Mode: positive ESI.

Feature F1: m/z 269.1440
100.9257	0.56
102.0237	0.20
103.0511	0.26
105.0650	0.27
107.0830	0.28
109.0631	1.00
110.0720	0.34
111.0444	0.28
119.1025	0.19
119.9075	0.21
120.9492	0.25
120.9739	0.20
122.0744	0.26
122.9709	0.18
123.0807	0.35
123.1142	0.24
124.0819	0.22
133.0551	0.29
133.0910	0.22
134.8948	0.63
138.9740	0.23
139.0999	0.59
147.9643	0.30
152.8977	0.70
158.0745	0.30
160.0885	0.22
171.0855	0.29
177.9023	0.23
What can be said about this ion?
Low-mass fragments fit 105.0650 C3H9N2O2+. Elutes at 5.0 min.

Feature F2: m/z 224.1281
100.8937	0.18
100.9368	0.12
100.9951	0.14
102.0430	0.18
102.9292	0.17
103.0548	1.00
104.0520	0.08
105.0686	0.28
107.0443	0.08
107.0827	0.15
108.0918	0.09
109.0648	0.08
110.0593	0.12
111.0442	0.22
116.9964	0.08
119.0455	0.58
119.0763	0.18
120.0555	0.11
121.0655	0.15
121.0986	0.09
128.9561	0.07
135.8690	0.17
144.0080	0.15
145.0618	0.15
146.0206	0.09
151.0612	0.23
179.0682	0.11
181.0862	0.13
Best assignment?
Ion formula C12H18NO3+; adduct and structure open. Much of the strong signal is not assigned to this ion. Elutes at 5.2 min.

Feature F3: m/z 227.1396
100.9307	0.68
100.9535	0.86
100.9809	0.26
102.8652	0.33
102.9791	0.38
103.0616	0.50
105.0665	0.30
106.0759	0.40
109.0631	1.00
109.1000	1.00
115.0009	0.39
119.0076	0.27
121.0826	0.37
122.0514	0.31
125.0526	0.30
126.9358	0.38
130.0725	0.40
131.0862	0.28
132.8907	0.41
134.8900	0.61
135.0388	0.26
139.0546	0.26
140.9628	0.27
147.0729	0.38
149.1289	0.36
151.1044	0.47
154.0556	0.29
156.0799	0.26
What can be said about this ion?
Low-mass fragments fit 131.0862 C10H11+. Elutes at 4.4 min.

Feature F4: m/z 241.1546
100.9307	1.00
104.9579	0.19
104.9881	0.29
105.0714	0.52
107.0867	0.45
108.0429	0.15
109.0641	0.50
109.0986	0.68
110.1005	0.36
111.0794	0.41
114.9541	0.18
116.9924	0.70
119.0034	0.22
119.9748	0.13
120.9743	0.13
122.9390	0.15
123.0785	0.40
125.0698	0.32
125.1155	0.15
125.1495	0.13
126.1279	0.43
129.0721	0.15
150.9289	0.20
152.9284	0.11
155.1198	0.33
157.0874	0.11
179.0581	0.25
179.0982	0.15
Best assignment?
Low-mass fragments fit 126.1279 C8H16N+, 107.0867 C8H11+. Elutes at 4.4 min.

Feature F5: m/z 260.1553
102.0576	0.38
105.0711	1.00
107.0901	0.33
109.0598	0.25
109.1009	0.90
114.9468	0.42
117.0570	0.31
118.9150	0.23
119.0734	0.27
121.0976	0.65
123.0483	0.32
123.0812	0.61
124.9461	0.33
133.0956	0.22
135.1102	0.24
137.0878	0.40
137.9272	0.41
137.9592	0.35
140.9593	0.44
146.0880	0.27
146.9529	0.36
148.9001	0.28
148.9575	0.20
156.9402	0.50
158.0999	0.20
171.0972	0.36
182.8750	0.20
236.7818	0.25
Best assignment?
Unassigned. Elutes at 5.2 min.

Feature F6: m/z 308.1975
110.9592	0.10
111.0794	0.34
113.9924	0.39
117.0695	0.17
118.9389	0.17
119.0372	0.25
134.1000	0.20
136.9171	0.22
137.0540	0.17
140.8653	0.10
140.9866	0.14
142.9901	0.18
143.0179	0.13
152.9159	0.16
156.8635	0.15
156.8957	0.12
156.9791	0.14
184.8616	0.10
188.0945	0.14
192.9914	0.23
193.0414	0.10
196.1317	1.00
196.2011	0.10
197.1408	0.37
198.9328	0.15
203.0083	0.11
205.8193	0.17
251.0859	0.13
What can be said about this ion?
Tentative composition C16H26N3O3+. Much of the strong signal is not assigned to this ion. Elutes at 4.5 min.

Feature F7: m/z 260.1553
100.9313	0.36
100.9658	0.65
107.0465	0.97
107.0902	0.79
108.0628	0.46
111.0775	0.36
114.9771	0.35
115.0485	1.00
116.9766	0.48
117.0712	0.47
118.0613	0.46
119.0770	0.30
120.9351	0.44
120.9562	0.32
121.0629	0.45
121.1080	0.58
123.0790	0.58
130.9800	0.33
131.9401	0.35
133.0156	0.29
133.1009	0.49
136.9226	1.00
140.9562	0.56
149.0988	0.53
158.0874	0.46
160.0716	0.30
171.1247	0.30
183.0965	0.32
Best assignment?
Unknown. Elutes at 5.6 min.

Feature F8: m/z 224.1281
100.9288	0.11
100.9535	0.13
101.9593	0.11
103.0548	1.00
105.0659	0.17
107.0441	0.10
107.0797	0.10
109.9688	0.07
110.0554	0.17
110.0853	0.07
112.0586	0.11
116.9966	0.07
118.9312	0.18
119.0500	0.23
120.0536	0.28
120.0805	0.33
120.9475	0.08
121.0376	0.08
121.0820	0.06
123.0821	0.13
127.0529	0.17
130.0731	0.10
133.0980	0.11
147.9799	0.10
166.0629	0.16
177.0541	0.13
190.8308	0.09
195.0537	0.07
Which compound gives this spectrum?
Tentative composition C12H18NO3+. Elutes at 4.3 min.

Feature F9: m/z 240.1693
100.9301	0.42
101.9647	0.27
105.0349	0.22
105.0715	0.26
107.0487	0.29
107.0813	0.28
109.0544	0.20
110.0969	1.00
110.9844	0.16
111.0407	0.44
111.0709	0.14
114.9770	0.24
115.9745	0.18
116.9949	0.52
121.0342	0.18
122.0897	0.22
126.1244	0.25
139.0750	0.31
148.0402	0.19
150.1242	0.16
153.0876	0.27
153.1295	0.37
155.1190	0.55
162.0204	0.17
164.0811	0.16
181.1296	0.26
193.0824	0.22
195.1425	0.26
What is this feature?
Low-mass fragments fit 110.0969 C7H12N+. Elutes at 5.5 min.

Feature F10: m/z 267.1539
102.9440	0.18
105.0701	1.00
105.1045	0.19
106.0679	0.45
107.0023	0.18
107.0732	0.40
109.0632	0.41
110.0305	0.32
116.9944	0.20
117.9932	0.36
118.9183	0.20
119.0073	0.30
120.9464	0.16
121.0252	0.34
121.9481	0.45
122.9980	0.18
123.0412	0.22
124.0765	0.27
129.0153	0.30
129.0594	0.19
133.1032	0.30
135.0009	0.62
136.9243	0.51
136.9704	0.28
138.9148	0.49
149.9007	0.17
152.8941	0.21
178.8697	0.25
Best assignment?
Low-mass fragments fit 124.0765 C7H10NO+, 105.0701 C8H9+. Elutes at 4.7 min.

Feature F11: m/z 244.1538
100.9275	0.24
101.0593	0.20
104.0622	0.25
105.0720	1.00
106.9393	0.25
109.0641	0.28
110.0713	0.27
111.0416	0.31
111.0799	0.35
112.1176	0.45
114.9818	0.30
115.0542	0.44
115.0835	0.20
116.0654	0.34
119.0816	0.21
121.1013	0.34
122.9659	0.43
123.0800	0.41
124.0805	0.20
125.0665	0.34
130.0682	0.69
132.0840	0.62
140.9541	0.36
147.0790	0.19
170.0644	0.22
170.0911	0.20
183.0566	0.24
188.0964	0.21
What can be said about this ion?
Tentative composition C12H22NO4+. This scan alone may not settle the call. Much of the strong signal is not assigned to this ion. Elutes at 5.3 min.

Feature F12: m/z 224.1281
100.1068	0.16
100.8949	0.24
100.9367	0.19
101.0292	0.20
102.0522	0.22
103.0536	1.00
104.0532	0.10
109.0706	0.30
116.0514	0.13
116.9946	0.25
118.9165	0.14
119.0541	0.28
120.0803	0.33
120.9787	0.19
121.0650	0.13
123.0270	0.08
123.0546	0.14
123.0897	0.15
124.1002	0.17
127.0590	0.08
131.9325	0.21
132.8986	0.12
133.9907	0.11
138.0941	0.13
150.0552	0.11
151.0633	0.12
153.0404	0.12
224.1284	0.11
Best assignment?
Tentative composition C12H18NO3+. Much of the strong signal is not assigned to this ion. Elutes at 4.8 min.

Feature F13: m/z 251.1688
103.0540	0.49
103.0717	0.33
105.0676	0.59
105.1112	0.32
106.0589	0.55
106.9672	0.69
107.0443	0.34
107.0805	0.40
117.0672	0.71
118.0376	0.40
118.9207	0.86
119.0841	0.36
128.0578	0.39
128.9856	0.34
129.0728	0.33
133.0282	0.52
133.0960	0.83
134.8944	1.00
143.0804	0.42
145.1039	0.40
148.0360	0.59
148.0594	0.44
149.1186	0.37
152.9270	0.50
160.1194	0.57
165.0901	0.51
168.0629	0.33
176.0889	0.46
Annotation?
Precursor loses C6H10O4 to 105.1112. Low-mass fragments fit 133.0960 C5H13N2O2+, 107.0805 C3H11N2O2+. Elutes at 5.2 min.

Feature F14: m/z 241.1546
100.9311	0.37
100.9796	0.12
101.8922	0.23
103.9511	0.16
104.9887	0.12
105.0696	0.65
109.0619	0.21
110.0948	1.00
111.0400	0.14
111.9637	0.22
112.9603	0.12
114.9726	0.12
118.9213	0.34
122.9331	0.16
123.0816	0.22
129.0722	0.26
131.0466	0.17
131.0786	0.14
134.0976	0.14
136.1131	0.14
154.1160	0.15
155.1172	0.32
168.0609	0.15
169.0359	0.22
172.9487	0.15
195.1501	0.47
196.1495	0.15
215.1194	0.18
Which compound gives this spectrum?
Tentative composition C12H21N2O3+. Much of the strong signal is not assigned to this ion. Elutes at 5.0 min.

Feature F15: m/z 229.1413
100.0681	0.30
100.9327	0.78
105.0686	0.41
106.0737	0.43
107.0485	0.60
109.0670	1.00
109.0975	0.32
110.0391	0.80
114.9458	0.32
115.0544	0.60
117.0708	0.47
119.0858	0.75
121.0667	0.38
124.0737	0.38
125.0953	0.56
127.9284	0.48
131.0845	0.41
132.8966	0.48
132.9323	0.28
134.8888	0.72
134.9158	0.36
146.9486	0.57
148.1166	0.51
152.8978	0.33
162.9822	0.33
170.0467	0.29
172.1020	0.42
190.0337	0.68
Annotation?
Unassigned. Elutes at 5.2 min.

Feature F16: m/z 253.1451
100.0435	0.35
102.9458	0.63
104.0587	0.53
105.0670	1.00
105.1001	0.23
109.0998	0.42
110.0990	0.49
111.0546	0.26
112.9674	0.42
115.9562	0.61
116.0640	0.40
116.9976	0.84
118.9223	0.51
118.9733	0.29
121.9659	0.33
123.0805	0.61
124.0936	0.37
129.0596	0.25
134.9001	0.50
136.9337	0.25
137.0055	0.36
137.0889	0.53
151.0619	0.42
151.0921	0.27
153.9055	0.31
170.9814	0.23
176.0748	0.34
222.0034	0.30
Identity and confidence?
Tentative composition C14H21O4+. The call may need more than this one scan. Much of the strong signal is not assigned to this ion. Elutes at 4.5 min.

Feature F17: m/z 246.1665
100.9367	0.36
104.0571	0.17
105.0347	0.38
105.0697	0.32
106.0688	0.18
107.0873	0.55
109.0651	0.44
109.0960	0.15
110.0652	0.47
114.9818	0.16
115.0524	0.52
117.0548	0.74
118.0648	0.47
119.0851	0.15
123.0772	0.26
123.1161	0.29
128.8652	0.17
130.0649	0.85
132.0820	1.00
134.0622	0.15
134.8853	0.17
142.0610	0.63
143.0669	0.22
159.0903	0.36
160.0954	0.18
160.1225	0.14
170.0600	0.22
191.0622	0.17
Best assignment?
Unknown. Elutes at 5.3 min.

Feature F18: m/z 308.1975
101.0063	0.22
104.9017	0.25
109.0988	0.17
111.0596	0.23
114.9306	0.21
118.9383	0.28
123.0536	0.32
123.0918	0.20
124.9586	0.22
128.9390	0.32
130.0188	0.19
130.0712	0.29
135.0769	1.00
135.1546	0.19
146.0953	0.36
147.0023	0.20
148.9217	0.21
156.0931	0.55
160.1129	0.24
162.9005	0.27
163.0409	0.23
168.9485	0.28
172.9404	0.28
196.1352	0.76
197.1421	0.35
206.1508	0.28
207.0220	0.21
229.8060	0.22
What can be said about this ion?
Low-mass fragments fit 160.1129 C11H14N+. Elutes at 5.5 min.

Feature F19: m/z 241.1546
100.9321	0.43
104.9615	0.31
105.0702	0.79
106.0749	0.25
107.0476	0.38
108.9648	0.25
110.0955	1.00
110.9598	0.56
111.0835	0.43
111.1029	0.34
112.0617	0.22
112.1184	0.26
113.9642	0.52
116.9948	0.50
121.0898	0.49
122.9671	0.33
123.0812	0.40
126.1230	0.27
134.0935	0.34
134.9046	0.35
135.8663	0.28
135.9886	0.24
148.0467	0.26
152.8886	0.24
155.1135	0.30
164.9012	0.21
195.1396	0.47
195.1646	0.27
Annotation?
Tentative composition C12H21N2O3+. This scan alone may not settle the call. Much of the strong signal is not assigned to this ion. Elutes at 5.4 min.

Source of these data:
Listed for the study as a whole: rat, mouse
MS platform: 6530 QTOF/MS
Preparation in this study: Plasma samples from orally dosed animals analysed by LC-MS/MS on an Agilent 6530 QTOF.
Time: 4 h
Material: plasma
Study: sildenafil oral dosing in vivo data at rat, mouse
